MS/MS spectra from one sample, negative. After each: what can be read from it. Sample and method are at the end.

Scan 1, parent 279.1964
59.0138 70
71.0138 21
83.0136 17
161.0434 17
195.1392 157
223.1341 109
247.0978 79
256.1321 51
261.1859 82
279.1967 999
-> Probably FA 17:3;O, C17H28O3, as [M-H]-. Estimated probability 0.73. CE 27.5.
Annotated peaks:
  m/z 59.0138 C2H3O2-
  m/z 71.0138 C3H3O2-
  m/z 83.0136 C4H3O2- loss of C13H24O
  m/z 195.1392 C12H19O2- loss of C5H8O
  m/z 223.1341 C13H19O3- loss of C4H8
  m/z 261.1859 C17H25O2- loss of H2O
  m/z 279.1967 C17H27O3- precursor

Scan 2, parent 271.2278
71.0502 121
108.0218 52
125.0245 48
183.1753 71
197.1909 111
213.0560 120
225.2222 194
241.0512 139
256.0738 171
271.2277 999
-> Best ion formula, uncertain: C16H31O3-. This spectrum alone may not be enough to confirm it. CE 27.5.

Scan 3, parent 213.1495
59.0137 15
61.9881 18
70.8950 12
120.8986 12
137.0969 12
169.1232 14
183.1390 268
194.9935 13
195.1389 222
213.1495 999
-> C12H21O3-; most likely C12H22O3 as [M-H]-. No structure assigned. Estimated probability 0.97. CE 27.5.
Annotated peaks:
  m/z 59.0137 C2H3O2- loss of C10H18O
  m/z 137.0969 C9H13O- loss of C3H8O2
  m/z 169.1232 C10H17O2- loss of C2H4O
  m/z 183.1390 C11H19O2- loss of CH2O
  m/z 195.1389 C12H19O2- loss of H2O
  m/z 213.1495 C12H21O3- precursor

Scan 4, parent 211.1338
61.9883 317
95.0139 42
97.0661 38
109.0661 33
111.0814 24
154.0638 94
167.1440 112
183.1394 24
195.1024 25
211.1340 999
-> Ion formula C12H19O3-; adduct and structure open. Estimated probability 0.98. CE 27.5.
Annotated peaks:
  m/z 95.0139 C5H3O2- loss of C7H16O
  m/z 97.0661 C6H9O- loss of C6H10O2
  m/z 109.0661 C7H9O- loss of C5H10O2
  m/z 111.0814 C7H11O- loss of C5H8O2
  m/z 154.0638 C8H10O3-•
  m/z 167.1440 C11H19O- loss of CO2
  m/z 183.1394 C11H19O2- loss of CO
  m/z 195.1024 C11H15O3- loss of CH4
  m/z 211.1340 C12H19O3- precursor

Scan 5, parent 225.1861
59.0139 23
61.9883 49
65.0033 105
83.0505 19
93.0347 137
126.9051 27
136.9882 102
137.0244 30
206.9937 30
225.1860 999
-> Best ion formula, uncertain: C14H25O2-. Estimated probability 0.51. CE 27.5.
Annotated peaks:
  m/z 59.0139 C2H3O2- loss of C12H22
  m/z 65.0033 C4HO- loss of C10H24O
  m/z 83.0505 C5H7O- loss of C9H18O
  m/z 93.0347 C6H5O- loss of C8H20O
  m/z 225.1860 C14H25O2- precursor

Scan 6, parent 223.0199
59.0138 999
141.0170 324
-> Probably not a sample metabolite as such: salt cluster ion, C6H9O6Na2-. Estimated probability 0.97. CE 27.5.

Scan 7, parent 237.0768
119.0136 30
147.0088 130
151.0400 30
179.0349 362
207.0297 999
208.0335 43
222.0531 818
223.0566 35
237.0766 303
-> Likely Methyl sinapate, COC(=O)C=Cc1cc(OC)c(O)c(OC)c1 or a close isomer (C12H14O5, [M-H]-). Estimated probability 0.74. CE 27.5.
Annotated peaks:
  m/z 179.0349 C9H7O4- loss of C3H6O
  m/z 207.0297 C10H7O5- loss of C2H6
  m/z 222.0531 C11H10O5-•
  m/z 237.0766 C12H13O5- precursor
Structure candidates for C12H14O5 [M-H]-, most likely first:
  0.35 Methyl sinapate, COC(=O)C=Cc1cc(OC)c(O)c(OC)c1
  0.65 something else

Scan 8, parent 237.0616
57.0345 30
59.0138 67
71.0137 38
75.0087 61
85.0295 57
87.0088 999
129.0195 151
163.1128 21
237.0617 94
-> Tentatively O=C(O)C(=O)CC(O)C(O)C(O)C(O)CO (C8H14O8, [M-H]-). Estimated probability 0.51. CE 27.5.
Annotated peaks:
  m/z 59.0138 C2H3O2- loss of C6H10O6
  m/z 75.0087 C2H3O3- loss of C6H10O5
  m/z 85.0295 C4H5O2- loss of C4H8O6
  m/z 87.0088 C3H3O3- loss of C5H10O5
  m/z 129.0195 C5H5O4- loss of C3H8O4
  m/z 237.0617 C8H13O8- precursor
Structure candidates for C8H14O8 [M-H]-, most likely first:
  0.51 O=C(O)C(=O)CC(O)C(O)C(O)C(O)CO
  0.26 3-Deoxy-manno-oct-2-ulosonic acid, O=C(O)C1(O)CC(O)C(O)C(C(O)CO)O1
  0.23 something else

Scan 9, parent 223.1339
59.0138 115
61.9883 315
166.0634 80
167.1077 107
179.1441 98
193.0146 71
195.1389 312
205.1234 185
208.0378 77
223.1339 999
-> Ion formula C13H19O3-; adduct and structure open. Estimated probability 1.00. CE 27.5.
Annotated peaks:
  m/z 59.0138 C2H3O2- loss of C11H16O
  m/z 166.0634 C9H10O3-•
  m/z 167.1077 C10H15O2- loss of C3H4O
  m/z 179.1441 C12H19O- loss of CO2
  m/z 195.1389 C12H19O2- loss of CO
  m/z 205.1234 C13H17O2- loss of H2O
  m/z 223.1339 C13H19O3- precursor

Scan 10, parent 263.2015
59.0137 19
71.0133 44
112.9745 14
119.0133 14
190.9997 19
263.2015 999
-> Best ion formula, uncertain: C17H27O2-. Estimated probability 0.85. CE 27.5.
Annotated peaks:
  m/z 59.0137 C2H3O2-
  m/z 71.0133 C3H3O2- loss of C14H24
  m/z 263.2015 C17H27O2- precursor

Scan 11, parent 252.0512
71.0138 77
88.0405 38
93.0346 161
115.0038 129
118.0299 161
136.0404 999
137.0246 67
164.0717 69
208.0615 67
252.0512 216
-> Likely N-Salicyloylaspartic acid, O=C(O)CC(NC(=O)c1ccccc1O)C(=O)O (C11H11NO6, [M-H]-). Estimated probability 0.74. CE 27.5.
Annotated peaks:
  m/z 71.0138 C3H3O2- loss of C8H7NO4
  m/z 93.0346 C6H5O- (piece *c1ccccc1O)
  m/z 115.0038 C4H3O4- (piece *C(CC(=O)O)C(=O)O)
  m/z 118.0299 C7H4NO- loss of C4H6O5
  m/z 136.0404 C7H6NO2- (piece *NC(=O)c1ccccc1O)
  m/z 137.0246 C7H5O3- loss of C4H5NO3
  m/z 164.0717 C9H10NO2- loss of C2O4
  m/z 208.0615 C10H10NO4- loss of CO2
  m/z 252.0512 C11H10NO6- precursor
Structure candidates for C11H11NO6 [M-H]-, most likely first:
  0.74 N-Salicyloylaspartic acid, O=C(O)CC(NC(=O)c1ccccc1O)C(=O)O
  0.26 something else

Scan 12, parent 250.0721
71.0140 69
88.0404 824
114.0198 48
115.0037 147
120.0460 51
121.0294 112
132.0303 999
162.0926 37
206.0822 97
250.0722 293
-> Likely Phenylacetylaspartic acid, O=C(O)CC(NC(=O)Cc1ccccc1)C(=O)O (C12H13NO5, [M-H]-). Likely class: Carboxylic acids and derivatives. Estimated probability 0.85. CE 27.5.
Annotated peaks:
  m/z 71.0140 C3H3O2- loss of C9H9NO3
  m/z 88.0404 C3H6NO2- loss of C9H6O3
  m/z 114.0198 C4H4NO3- loss of C8H8O2
  m/z 115.0037 C4H3O4- (piece *C(CC(=O)O)C(=O)O)
  m/z 120.0460 C7H6NO- loss of C5H6O4
  m/z 121.0294 C7H5O2- loss of C5H7NO3
  m/z 132.0303 C4H6NO4- (piece *NC(CC(=O)O)C(=O)O)
  m/z 206.0822 C11H12NO3- loss of CO2
  m/z 250.0722 C12H12NO5- precursor
Structure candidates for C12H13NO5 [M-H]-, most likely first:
  0.85 Phenylacetylaspartic acid, O=C(O)CC(NC(=O)Cc1ccccc1)C(=O)O
  0.15 something else

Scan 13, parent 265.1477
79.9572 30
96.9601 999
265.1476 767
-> Likely Dodecyl sulfate, CCCCCCCCCCCCOS(=O)(=O)O or a close isomer (C12H26O4S, [M-H]-). Estimated probability 0.71. CE 27.5.
Annotated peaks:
  m/z 96.9601 HO4S- loss of C12H24
  m/z 265.1476 C12H25O4S- precursor
Structure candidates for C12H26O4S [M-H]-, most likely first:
  0.71 Dodecyl sulfate, CCCCCCCCCCCCOS(=O)(=O)O
  0.29 something else

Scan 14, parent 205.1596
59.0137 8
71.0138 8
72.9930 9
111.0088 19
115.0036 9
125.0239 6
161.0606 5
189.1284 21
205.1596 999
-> Ion formula C14H21O-; adduct and structure open. CE 27.5.

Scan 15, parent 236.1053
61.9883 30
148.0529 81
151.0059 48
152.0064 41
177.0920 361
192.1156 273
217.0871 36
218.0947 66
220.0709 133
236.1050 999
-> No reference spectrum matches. Formula: undetermined. Precursor loses H2O to 218.0947, CO2 to 192.1156. CE 27.5.

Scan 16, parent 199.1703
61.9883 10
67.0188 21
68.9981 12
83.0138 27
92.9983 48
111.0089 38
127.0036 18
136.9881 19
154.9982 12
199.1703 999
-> Ion formula C12H23O2-; adduct and structure open. CE 27.5.

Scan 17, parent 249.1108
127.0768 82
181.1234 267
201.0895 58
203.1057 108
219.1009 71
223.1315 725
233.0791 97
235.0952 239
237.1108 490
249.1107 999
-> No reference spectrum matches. Formula: undetermined. Precursor loses CH2O2 to 203.1057. Fragments with one fitting formula: 127.0768 C7H11O2-. CE 27.5.

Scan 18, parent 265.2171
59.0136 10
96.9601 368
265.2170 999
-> Best ion formula, uncertain: C17H29O2-. CE 27.5.

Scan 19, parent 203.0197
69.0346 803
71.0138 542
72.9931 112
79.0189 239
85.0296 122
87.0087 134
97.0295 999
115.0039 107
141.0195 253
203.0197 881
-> Tentatively Daucic acid, O=C(O)C1=CC(O)C(O)C(C(=O)O)O1 (C7H8O7, [M-H]-). Estimated probability 0.62. CE 27.5.
Annotated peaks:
  m/z 69.0346 C4H5O- loss of C3H2O6
  m/z 71.0138 C3H3O2- loss of C4H4O5
  m/z 72.9931 C2HO3- loss of C5H6O4
  m/z 79.0189 C5H3O- loss of C2H4O6
  m/z 85.0296 C4H5O2- loss of C3H2O5
  m/z 87.0087 C3H3O3- loss of C4H4O4
  m/z 97.0295 C5H5O2- loss of C2H2O5
  m/z 115.0039 C4H3O4- loss of C3H4O3
  m/z 141.0195 C6H5O4- loss of CH2O3
  m/z 203.0197 C7H7O7- precursor
Structure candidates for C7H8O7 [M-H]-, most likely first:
  0.62 Daucic acid, O=C(O)C1=CC(O)C(O)C(C(=O)O)O1
  0.04 O=C(O)CC(O)C1OC(=O)C(O)=C1O
  0.34 something else

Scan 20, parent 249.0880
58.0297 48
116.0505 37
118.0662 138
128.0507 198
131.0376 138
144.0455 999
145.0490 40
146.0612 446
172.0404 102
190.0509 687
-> Likely 2-acetamido-4-(2-aminophenyl)-4-oxobutanoic acid, CC(=O)NC(CC(=O)c1ccccc1N)C(=O)O (C12H14N2O4, [M-H]-). Estimated probability 0.83. CE 27.5.
Annotated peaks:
  m/z 58.0297 C2H4NO- loss of C10H9NO3
  m/z 118.0662 C8H8N- loss of C4H5NO4
  m/z 128.0507 C9H6N- loss of C3H7NO4
  m/z 131.0376 C8H5NO-•
  m/z 144.0455 C9H6NO- loss of C3H7NO3
  m/z 146.0612 C9H8NO- loss of C3H5NO3
  m/z 172.0404 C10H6NO2- loss of C2H7NO2
  m/z 190.0509 C10H8NO3- (piece *C(CC(=O)c1ccccc1N)C(=O)O)
Structure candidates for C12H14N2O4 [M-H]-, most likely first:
  0.83 2-acetamido-4-(2-aminophenyl)-4-oxobutanoic acid, CC(=O)NC(CC(=O)c1ccccc1N)C(=O)O
  0.17 something else

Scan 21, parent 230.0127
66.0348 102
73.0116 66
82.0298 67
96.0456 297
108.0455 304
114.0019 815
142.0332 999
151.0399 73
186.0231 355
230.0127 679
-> Tentatively O=C(O)C1CSC2(C(=O)O)CCC(=O)N12 (C8H9NO5S, [M-H]-). Likely class: Carboxylic acids and derivatives. Estimated probability 0.53. CE 27.5.
Annotated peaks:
  m/z 66.0348 C4H4N- loss of C4H4O5S
  m/z 73.0116 C3H5S- loss of C5H3NO5
  m/z 82.0298 C4H4NO- loss of C4H4O4S
  m/z 96.0456 C5H6NO- loss of C3H2O4S
  m/z 108.0455 C6H6NO- loss of C2H2O4S
  m/z 114.0019 C4H4NOS- loss of C4H4O4
  m/z 142.0332 C6H8NOS- loss of C2O4
  m/z 151.0399 C8H7O3- loss of HNO2S
  m/z 186.0231 C7H8NO3S- loss of CO2
  m/z 230.0127 C8H8NO5S- precursor
Structure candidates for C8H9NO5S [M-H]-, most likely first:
  0.53 O=C(O)C1CSC2(C(=O)O)CCC(=O)N12
  0.47 something else

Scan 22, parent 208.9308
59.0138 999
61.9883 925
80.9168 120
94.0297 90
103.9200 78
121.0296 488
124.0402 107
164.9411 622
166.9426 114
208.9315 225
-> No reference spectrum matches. Formula: undetermined. Precursor loses CO2 to 164.9411. CE 27.5.

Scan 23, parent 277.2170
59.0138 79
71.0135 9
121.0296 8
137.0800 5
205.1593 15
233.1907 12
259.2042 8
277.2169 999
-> C18H29O2-; most likely C18H30O2 as [M-H]-. No structure assigned. Likely class: Fatty Acyls. Estimated probability 0.99. CE 27.5.
Annotated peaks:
  m/z 59.0138 C2H3O2-
  m/z 71.0135 C3H3O2-
  m/z 121.0296 C7H5O2- loss of C11H24
  m/z 205.1593 C14H21O- loss of C4H8O
  m/z 233.1907 C16H25O- loss of C2H4O
  m/z 277.2169 C18H29O2- precursor

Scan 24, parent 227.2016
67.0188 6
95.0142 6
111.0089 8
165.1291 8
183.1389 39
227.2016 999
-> C14H27O2-; most likely C14H28O2 as [M-H]-. No structure assigned. Estimated probability 0.84. CE 27.5.
Annotated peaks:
  m/z 67.0188 C4H3O- loss of C10H24O
  m/z 165.1291 C11H17O- loss of C3H10O
  m/z 183.1389 C11H19O2- loss of C3H8
  m/z 227.2016 C14H27O2- precursor
Structure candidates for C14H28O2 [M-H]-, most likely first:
  0.11 Hexanal octane-1,3-diol acetal, CCCCCC1CCOC(CCCCC)O1
  0.89 something else

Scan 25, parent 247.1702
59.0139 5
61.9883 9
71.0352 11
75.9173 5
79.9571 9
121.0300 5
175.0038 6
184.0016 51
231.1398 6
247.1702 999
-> Best ion formula, uncertain: C16H23O2-. CE 27.5.

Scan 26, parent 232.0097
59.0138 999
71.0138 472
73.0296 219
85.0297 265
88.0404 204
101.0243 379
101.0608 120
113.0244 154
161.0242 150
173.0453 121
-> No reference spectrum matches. Candidate ion formulas, none certain: C7H6NO8-, score 0.85. If right, neutral C7H7NO8, [M-H]-. Assuming C7H6NO8-: fragment formulas: 113.0244 C5H5O3-, 101.0243 C4H5O3-, 85.0297 C4H5O2-, 71.0138 C3H3O2-, 59.0138 C2H3O2-. CE 27.5.

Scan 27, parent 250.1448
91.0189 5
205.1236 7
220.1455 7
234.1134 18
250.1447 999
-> Tentatively 2,6-Di-tert-butyl-4-nitrophenol, CC(C)(C)c1cc([N+](=O)[O-])cc(C(C)(C)C)c1O (C14H21NO3, [M-H]-). Estimated probability 0.59. CE 27.5.
Annotated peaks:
  m/z 205.1236 C13H17O2- loss of CH3NO
  m/z 234.1134 C13H16NO3- loss of CH4
  m/z 250.1447 C14H20NO3- precursor
Structure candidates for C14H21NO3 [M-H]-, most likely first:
  0.59 2,6-Di-tert-butyl-4-nitrophenol, CC(C)(C)c1cc([N+](=O)[O-])cc(C(C)(C)C)c1O
  0.08 2,4-di-tert-butyl-6-nitrophenol, CC(C)(C)c1cc([N+](=O)[O-])c(O)c(C(C)(C)C)c1
  0.33 something else

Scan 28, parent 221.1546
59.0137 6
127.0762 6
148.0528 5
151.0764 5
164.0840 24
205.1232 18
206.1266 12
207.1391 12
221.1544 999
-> Tentatively 2,5-Di-tert-butylhydroquinone, CC(C)(C)c1cc(O)c(C(C)(C)C)cc1O (C14H22O2, [M-H]-). Likely class: Benzene and substituted derivatives. Estimated probability 0.70. CE 27.5.
Annotated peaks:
  m/z 59.0137 C2H3O2- loss of C12H18
  m/z 127.0762 C7H11O2- loss of C7H10
  m/z 151.0764 C9H11O2- loss of C5H10
  m/z 164.0840 C10H12O2-•
  m/z 205.1232 C13H17O2- loss of CH4
  m/z 207.1391 C13H19O2- loss of CH2
  m/z 221.1544 C14H21O2- precursor
Structure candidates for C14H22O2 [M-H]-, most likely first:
  0.70 2,5-Di-tert-butylhydroquinone, CC(C)(C)c1cc(O)c(C(C)(C)C)cc1O
  0.06 2,6-Di-tert-butylhydroquinone, CC(C)(C)c1cc(O)cc(C(C)(C)C)c1O
  0.24 something else

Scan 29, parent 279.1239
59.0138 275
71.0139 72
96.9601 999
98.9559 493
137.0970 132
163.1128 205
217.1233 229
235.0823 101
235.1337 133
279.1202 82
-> Best ion formula, uncertain: C15H19O5-. CE 27.5.

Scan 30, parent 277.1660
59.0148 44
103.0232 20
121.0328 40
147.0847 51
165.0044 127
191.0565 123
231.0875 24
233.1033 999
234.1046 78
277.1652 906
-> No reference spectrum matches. Candidate ion formulas, none certain: C13H25O6-, score 0.91. If right, neutral C13H26O6, [M-H]-. Assuming C13H25O6-: fragment formulas: 233.1033 C10H17O6-, 191.0565 C7H11O6-, 59.0148 C2H3O2-. CE 27.5.

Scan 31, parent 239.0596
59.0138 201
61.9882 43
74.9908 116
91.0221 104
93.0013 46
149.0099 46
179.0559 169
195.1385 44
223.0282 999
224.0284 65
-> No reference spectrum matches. Candidate ion formulas, none certain: C8H15O6S-, score 0.70; C11H12ClN2O2-, score 0.08. If right, neutral C8H16O6S, [M-H]-. Assuming C8H15O6S-: main product ions: 223.0282 C7H11O6S-, 179.0559 C6H11O6-, 149.0099 C4H5O6-, 93.0013 C2H5O2S-, 91.0221 C3H7OS-, 74.9908 C2H3OS-, 59.0138 C2H3O2-. CE 27.5.

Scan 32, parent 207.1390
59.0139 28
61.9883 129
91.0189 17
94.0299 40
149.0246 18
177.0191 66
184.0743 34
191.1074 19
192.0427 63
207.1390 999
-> Best ion formula, uncertain: C13H19O2-. CE 27.5.

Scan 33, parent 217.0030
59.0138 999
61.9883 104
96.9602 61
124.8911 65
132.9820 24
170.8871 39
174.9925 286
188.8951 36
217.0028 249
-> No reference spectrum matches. Formula: undetermined. Precursor loses C2H2O to 174.9925. Fragments with one fitting formula: 59.0138 C2H3O2-. CE 27.5.

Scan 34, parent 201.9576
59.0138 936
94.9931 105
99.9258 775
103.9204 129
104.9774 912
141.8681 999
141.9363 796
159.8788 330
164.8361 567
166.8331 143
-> Reads as inorganic or metal-containing ion. Estimated probability 0.80. CE 27.5.

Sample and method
Study organism: Calliandra haematocephala
Mass spectrometer: Q Exactive
Title: Reference metabolome of Calliandra haematocephala, several tissues, redundant spectra removed
